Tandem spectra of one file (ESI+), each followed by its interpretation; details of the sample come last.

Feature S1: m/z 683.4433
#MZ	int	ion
89.0616	0.38	C4H9O2+
102.0693	0.24
121.0663	0.39	C8H9O+
124.0822	0.32
133.0874	1.00	C6H13O3+
146.0957	0.19
155.1002	0.17
165.0924	0.21	C10H13O2+
177.1144	0.45	C8H17O4+
247.2082	0.58	C17H27O+
291.2342	0.42
680.4059	0.62
680.9072	0.45
681.4097	0.23
-> Ion formula probably C35H64NaO11+. This scan alone may not settle the call. Estimated probability 0.63. Elutes at 6.9 min.
Candidates for C35H64O11 [M+Na]+, with the chance of each: CCCCCCCCCc1ccc(OCCOCCOCCOCCOCCOCCOCCOCCOCCOCCO)cc1, p=0.31 | something else, p=0.69

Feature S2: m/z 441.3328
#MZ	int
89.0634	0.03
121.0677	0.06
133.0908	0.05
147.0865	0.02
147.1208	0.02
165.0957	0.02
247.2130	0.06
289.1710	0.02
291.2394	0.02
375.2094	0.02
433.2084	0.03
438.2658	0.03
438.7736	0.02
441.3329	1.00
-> Ion formula probably C24H45N2O5+. This scan alone may not settle the call. Elutes at 7.2 min.

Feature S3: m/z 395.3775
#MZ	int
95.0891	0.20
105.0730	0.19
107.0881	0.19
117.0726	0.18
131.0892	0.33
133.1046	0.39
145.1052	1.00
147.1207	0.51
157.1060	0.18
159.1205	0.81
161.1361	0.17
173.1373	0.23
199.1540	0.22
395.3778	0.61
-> Small ions: 107.0881 C8H11+. No formula scored well. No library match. Elutes at 7.8 min.

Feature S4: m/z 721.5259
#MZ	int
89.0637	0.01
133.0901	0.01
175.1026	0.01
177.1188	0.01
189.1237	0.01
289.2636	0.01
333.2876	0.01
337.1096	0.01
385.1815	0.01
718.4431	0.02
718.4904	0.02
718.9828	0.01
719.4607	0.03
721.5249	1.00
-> Ion formula probably C40H74NaO9+. This ion alone may not settle the call. Elutes at 7.9 min.

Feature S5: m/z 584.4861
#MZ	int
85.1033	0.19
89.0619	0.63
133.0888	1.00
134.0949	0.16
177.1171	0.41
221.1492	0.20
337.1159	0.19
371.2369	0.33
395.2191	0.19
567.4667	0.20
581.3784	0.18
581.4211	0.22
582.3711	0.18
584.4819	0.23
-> Losses from the precursor: NH3 to 567.4667. Small ions: 89.0619 C4H9O2+, 85.1033 C6H13+. No formula scored well. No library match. Elutes at 8.0 min.

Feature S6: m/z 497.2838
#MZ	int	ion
137.0981	0.03	C9H13O+
261.1181	0.11
269.1445	0.03
329.0902	0.04	C16H19NaO4P+
365.2034	0.04
385.1557	0.17	C20H27NaO4P+
386.1621	0.02
393.1997	0.03
441.2189	0.41	C24H35NaO4P+
442.2230	0.11
443.2247	0.03
495.2665	0.03
495.3540	0.03
497.2835	1.00	precursor
-> [M+Na]+ of C28H43O4P; best candidate, uncertain: bis(2,4-ditert-butylphenyl) hydrogen phosphate, CC(C)(C)c1ccc(OP(=O)(O)Oc2ccc(C(C)(C)C)cc2C(C)(C)C)c(C(C)(C)C)c1. Likely class: Organic phosphoric acids and derivatives. This ion alone may not settle the call. Estimated probability 0.52. Elutes at 8.2 min.

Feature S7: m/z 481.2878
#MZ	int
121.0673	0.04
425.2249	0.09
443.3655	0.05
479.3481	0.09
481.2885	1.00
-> Ion formula probably C32H37N2O2+. This scan alone may not settle the call. Elutes at 8.2 min.

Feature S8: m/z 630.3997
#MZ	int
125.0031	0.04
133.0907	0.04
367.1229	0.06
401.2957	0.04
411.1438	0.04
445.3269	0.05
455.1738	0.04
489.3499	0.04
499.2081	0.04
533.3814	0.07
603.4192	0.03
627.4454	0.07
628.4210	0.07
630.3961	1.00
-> No formula scored well. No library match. Elutes at 8.4 min.

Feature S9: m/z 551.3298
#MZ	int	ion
125.0037	0.01
133.0871	0.02
169.0290	0.03
177.1159	0.02
411.1503	0.02
449.2599	0.08
450.2625	0.03
451.2743	0.04
477.2540	0.09	C29H34FN2O3+
478.2574	0.02
493.2497	0.01	C29H34FN2O4+
495.2640	0.05	C29H36FN2O4+
549.3193	0.05
551.3292	1.00	precursor
-> Ion formula probably C33H44FN2O4+. This scan alone may not settle the call. Estimated probability 0.72. Elutes at 8.4 min.
Candidates for C33H43FN2O4 [M+H]+, with the chance of each: Cc1nc2c(cc(C3CCC(C)(C)CC3)n2C)c(-c2cc(F)c3c(c2C)CCCO3)c1C(OC(C)(C)C)C(=O)O, p=0.27 | something else, p=0.73

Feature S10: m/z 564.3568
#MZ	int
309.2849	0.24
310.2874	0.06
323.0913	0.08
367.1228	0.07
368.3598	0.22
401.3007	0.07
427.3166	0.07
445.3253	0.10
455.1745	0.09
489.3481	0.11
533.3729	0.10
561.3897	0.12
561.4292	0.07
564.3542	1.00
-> No formula scored well. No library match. Elutes at 8.5 min.

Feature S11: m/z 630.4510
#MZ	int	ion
117.0927	1.00	C6H13O2+
175.1379	0.91
233.1796	0.51
367.1166	0.37
389.2569	0.82
447.3055	0.38
489.3450	0.39
505.3475	0.39
533.3718	0.44
563.3874	0.40
577.4038	0.35
621.4290	0.83
627.4455	0.73
627.9310	0.34
-> Ion formula probably C32H65NNaO9+. This ion alone may not settle the call. Estimated probability 0.90. Elutes at 8.5 min.

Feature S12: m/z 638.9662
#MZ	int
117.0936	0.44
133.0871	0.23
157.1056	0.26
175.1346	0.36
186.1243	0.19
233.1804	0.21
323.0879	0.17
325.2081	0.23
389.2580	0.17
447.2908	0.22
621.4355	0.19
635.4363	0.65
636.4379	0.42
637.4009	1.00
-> Small ions: 117.0936 C6H13O2+. No formula scored well. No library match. Elutes at 8.6 min.

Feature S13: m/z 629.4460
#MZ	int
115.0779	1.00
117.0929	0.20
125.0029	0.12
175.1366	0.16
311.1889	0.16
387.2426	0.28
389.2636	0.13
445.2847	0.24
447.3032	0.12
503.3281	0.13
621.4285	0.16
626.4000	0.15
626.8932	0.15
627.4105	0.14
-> Ion formula probably C36H62NaO7+. This scan alone may not settle the call. Elutes at 8.7 min.

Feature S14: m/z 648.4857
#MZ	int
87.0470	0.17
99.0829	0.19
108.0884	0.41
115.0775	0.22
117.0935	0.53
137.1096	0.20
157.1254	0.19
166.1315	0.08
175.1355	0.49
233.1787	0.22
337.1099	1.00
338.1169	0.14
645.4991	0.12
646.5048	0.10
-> Small ions: 157.1254 C9H17O2+, 137.1096 C8H13N2+, 117.0935 C6H13O2+, 99.0829 C6H11O+. No formula scored well. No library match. Elutes at 8.8 min.

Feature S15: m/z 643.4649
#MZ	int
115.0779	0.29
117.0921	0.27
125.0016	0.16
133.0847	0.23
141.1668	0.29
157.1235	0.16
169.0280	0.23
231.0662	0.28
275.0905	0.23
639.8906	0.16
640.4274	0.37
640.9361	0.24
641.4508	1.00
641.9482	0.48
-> Small ions: 115.0779 C6H11O2+. No formula scored well. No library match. Elutes at 8.9 min.

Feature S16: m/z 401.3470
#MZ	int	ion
81.0721	0.07	C6H9+
107.0879	0.10	C8H11+
109.1034	0.08	C8H13+
123.1170	0.07	C9H15+
135.1161	0.06	C10H15+
147.1186	0.07	C11H15+
157.1023	0.07	C12H13+
159.1203	0.09
175.1138	0.19	C12H15O+
365.3300	0.18
383.3365	0.31	C27H43O+
384.3380	0.08
399.3152	0.49
401.3464	1.00	precursor
-> Ion formula probably C27H45O2+. This scan alone may not settle the call. Estimated probability 0.87. Elutes at 8.9 min.

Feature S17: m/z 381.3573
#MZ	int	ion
95.0874	0.26	C7H11+
105.0708	0.24	C8H9+
109.1023	0.21	C8H13+
123.1188	0.21	C9H15+
131.0876	0.28	C10H11+
133.1040	0.47	C10H13+
135.1183	0.25	C10H15+
145.1038	0.96	C11H13+
147.1188	0.61	C11H15+
157.1037	0.19	C12H13+
159.1195	0.93	C12H15+
161.1348	0.21	C12H17+
173.1334	0.43	C13H17+
381.3586	1.00	precursor
-> C28H45+; most likely C28H48O2 as [M+H-2H2O]+. No structure assigned. Estimated probability 0.72. Elutes at 8.9 min.

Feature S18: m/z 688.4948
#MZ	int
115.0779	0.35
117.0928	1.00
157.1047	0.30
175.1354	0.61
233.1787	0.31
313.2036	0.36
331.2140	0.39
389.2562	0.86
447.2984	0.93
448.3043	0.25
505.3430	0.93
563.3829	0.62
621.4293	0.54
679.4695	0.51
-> Small ions: 115.0779 C6H11O2+. No formula scored well. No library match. Elutes at 9.0 min.

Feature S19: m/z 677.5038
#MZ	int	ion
87.0457	0.33	C4H7O2+
99.0819	0.38	C6H11O+
108.0877	1.00
115.0780	0.48	C6H11O2+
117.0922	0.88	C6H13O2+
137.1071	0.33
157.1246	0.52	C9H17O2+
166.1285	0.16
175.1351	0.93	C9H19O3+
233.1783	0.44	C12H25O4+
337.1116	0.42
365.1418	0.92
366.1425	0.18
367.2741	0.13
-> Ion formula probably C37H70N2NaO7+. This scan alone may not settle the call. Estimated probability 0.65. Elutes at 9.0 min.
Candidates for C37H70N2O7 [M+Na]+, with the chance of each: CC(C)CCCCCCCCCCCC(=O)OC(CCCCCCCCCCCC(C)C)CC(=O)NCC(=O)NC(CO)C(=O)O, p=0.36 | something else, p=0.64

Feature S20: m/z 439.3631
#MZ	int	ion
107.0861	0.05	C8H11+
123.1154	0.04
135.1187	0.08	C10H15+
137.0978	0.04	C9H13O+
147.1181	0.04	C11H15+
149.0950	0.05
149.1322	0.05	C11H17+
159.1182	0.05	C12H15+
163.1485	0.05	C12H19+
175.1511	0.05	C13H19+
233.1911	0.05	C16H25O+
287.2394	0.05	C20H31O+
301.2167	0.05	C20H29O2+
439.3629	1.00	precursor
-> C30H47O2+; most likely C30H46O2 as [M+H]+. No structure assigned. Likely class: Prenol lipids. This scan alone may not settle the call. Estimated probability 0.86. Elutes at 9.1 min.

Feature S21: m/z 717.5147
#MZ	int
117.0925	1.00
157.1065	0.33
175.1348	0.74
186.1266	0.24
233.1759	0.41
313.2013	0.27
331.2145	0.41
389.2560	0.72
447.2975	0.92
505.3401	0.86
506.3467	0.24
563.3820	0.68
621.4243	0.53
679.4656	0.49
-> Formula candidates: C39H73O11+ (87% of fragment height). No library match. Elutes at 9.1 min.

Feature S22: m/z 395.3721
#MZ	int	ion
81.0720	0.23	C6H9+
95.0870	0.20	C7H11+
105.0709	0.23	C8H9+
131.0860	0.22	C10H11+
133.1026	0.54	C10H13+
135.1187	0.19	C10H15+
145.1025	1.00	C11H13+
147.1185	0.48	C11H15+
159.1191	0.82	C12H15+
161.1355	0.23	C12H17+
173.1349	0.26	C13H17+
199.1518	0.19	C15H19+
213.1673	0.22	C16H21+
395.3717	0.85	precursor
-> Ion formula probably C29H47+. This scan alone may not settle the call. Estimated probability 0.84. Elutes at 9.2 min.
Candidates, with the chance of each: Ikshusterol, CCC(CCC(C)C1CCC2C3C(O)C=C4CC(O)CCC4(C)C3CCC12C)C(C)C as [M+H-2H2O]+, p=0.13 | Stigmast-4-ene-3,6-diol, CCC(CCC(C)C1CCC2C3CC(O)C4=CC(O)CCC4(C)C3CCC12C)C(C)C as [M+H-2H2O]+, p=0.03 | CCC(CCC(C)C1CCC2C3C=CC4=CC=CCC4(C)C3CCC12C)C(C)C as [M+H]+, p=0.03 | something else, p=0.81

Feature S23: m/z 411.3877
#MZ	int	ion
95.0870	0.08	C7H11+
105.0713	0.08	C8H9+
109.0667	0.05	C7H9O+
109.1036	1.00	C8H13+
110.1059	0.08
131.0872	0.06	C10H11+
133.1033	0.06	C10H13+
145.1029	0.07	C11H13+
159.1192	0.13	C12H15+
161.1354	0.10	C12H17+
173.1374	0.05
213.1656	0.07
255.2135	0.06
395.3738	0.20
-> C26H51O3+; most likely C26H50O3 as [M+H]+. No structure assigned. This scan alone may not settle the call. Estimated probability 0.77. Elutes at 9.2 min.

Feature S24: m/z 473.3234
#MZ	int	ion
249.0709	0.17
250.0727	0.02
305.1337	0.44	C17H22O3P+
306.1378	0.10
361.1972	1.00	C21H30O3P+
362.2008	0.24
363.2031	0.02
417.2599	0.23	C25H38O3P+
418.2643	0.07
473.3233	0.04	precursor
-> C29H46O3P+; most likely C29H45O3P as [M+H]+. No structure assigned. Likely class: Benzene and substituted derivatives. This scan alone may not settle the call. Estimated probability 0.87. Elutes at 9.3 min.
Candidates for C29H45O3P [M+H]+, with the chance of each: CC(C)(C)c1ccc(OP(C)(=O)Oc2ccc(C(C)(C)C)cc2C(C)(C)C)c(C(C)(C)C)c1, p=0.22 | bis(2,4-ditert-butylphenyl) methyl phosphite, COP(Oc1ccc(C(C)(C)C)cc1C(C)(C)C)Oc1ccc(C(C)(C)C)cc1C(C)(C)C, p=0.12 | Cc1cc(C(C)(C)C)c(OP(O)Oc2ccc(C(C)(C)C)cc2C(C)(C)C)c(C(C)(C)C)c1, p=0.10 | something else, p=0.56

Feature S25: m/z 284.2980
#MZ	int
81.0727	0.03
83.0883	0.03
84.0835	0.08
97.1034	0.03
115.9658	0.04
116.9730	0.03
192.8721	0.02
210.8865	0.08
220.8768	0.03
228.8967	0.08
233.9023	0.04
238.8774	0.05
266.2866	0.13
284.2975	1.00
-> C18H38NO+; most likely C18H37NO as [M+H]+. No structure assigned. Elutes at 9.3 min.

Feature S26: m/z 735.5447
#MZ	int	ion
87.0453	0.37	C4H7O2+
99.0809	0.30	C6H11O+
108.0872	0.92
115.0762	0.42	C6H11O2+
117.0928	1.00	C6H13O2+
137.1086	0.45
157.1248	0.58	C9H17O2+
166.1284	0.21
175.1352	0.80
233.1776	0.52
261.1111	0.14
291.2217	0.13
309.2295	0.14
367.2723	0.12	C17H40N2O4P+
-> Ion formula probably C42H76N2O6P+. This scan alone may not settle the call. Estimated probability 0.84. Elutes at 9.3 min.

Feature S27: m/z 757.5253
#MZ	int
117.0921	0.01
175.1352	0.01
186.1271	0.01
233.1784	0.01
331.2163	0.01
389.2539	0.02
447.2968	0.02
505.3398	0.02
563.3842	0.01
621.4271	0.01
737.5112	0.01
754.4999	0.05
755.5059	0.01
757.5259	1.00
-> Ion formula probably C42H75N2NaO6P+. This ion alone may not settle the call. Elutes at 9.4 min.

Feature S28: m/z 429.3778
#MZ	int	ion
95.0871	0.07	C7H11+
109.1028	0.05	C8H13+
121.1020	0.04	C9H13+
135.1184	0.06	C10H15+
145.1036	0.04	C11H13+
147.1177	0.07	C11H15+
157.1035	0.06	C12H13+
159.1183	0.07	C12H15+
175.1135	0.15	C12H15O+
253.1988	0.04
393.3549	0.11	C29H45+
411.3662	0.21	C29H47O+
412.3725	0.06
429.3783	1.00	precursor
-> Tentatively CCC(CCC(C)C1CCC2C3C(=O)C=C4CC(O)CCC4(C)C3CCC12C)C(C)C or a related isomer (C29H48O2, [M+H]+). Likely class: Steroids and steroid derivatives. Estimated probability 0.51. Elutes at 9.4 min.
Candidates for C29H48O2 [M+H]+, with the chance of each: CCC(CCC(C)C1CCC2C3C(=O)C=C4CC(O)CCC4(C)C3CCC12C)C(C)C, p=0.35 | CCC(CCC(C)C1CCC2C3C(C=O)=C4CC(O)CCC4(C)C3CCC12C)C(C)C, p=0.07 | Stigmastane-3,6-dione, CCC(CCC(C)C1CCC2C3CC(=O)C4CC(=O)CCC4(C)C3CCC12C)C(C)C, p=0.05 | something else, p=0.53

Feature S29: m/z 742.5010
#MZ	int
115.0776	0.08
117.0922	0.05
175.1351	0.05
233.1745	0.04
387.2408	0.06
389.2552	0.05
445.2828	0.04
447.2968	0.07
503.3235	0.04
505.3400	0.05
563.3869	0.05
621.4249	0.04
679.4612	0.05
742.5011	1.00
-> Formula candidates: C40H73NO9P+ (88% of fragment height). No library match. Elutes at 9.5 min.

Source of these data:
Source: Homo sapiens
MS platform: maXis
Preparation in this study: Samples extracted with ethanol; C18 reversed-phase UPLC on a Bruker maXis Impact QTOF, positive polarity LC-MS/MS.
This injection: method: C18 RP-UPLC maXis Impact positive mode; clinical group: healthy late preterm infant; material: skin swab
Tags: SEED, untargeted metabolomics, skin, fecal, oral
